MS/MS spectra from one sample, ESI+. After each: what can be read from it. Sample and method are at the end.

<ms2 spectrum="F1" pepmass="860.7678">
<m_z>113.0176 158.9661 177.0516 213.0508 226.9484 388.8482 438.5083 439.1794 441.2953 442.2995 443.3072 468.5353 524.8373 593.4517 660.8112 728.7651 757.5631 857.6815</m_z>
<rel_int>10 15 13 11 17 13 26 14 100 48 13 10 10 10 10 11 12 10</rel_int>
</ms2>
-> Ion formula probably C54H102NO6+. Retention 649 s.

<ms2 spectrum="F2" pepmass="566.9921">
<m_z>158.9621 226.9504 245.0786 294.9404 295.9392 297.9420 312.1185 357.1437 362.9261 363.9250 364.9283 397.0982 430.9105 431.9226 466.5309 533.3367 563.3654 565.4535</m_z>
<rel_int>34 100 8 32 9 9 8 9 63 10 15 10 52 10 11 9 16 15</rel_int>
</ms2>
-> Reads as inorganic or metal-containing ion. A better scan would help confirm this. Retention 655 s.

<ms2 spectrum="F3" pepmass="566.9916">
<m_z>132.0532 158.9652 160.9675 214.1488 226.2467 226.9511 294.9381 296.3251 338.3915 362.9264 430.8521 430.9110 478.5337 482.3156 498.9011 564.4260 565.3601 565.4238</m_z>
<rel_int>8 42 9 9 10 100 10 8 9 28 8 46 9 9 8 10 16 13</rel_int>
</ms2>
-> Reads as inorganic or metal-containing ion. A better scan would help confirm this. Retention 666 s.

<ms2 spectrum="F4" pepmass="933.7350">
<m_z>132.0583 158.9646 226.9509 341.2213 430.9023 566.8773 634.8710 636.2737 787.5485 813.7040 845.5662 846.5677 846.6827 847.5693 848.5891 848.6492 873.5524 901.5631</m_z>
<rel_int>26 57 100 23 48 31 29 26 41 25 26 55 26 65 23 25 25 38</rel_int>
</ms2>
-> Ion formula probably C58H102KO6+. This ion alone may not settle the call. Some main peaks are unassigned, so the spectrum may be mixed. Retention 696 s.

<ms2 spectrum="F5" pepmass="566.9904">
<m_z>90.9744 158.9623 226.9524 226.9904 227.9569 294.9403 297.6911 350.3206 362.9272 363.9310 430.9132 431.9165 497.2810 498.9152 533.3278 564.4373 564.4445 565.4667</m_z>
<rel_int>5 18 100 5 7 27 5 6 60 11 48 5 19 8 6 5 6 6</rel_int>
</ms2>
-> Reads as inorganic or metal-containing ion. Retention 697 s.

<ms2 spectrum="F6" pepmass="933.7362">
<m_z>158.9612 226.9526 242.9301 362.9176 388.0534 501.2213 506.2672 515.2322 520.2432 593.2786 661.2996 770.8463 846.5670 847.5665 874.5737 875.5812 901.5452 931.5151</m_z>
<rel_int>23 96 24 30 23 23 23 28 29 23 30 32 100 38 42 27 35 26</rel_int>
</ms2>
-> Ion formula probably C58H102KO6+. This ion alone may not settle the call. Some main peaks are unassigned, so the spectrum may be mixed. Retention 697 s.

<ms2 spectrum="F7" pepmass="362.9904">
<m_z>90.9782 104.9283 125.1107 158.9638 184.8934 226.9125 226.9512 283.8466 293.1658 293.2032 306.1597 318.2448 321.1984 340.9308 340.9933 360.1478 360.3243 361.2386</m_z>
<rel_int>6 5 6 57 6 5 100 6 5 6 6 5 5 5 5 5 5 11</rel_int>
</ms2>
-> Reads as inorganic or metal-containing ion. Retention 711 s.

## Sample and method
Organism or sample type: Cyanobacteria
MS platform: maXis
Preparation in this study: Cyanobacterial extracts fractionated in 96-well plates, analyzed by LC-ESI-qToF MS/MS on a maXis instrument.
Method: LC-ESI-qToF MS/MS, maXis
Dataset: Cyanobacteria
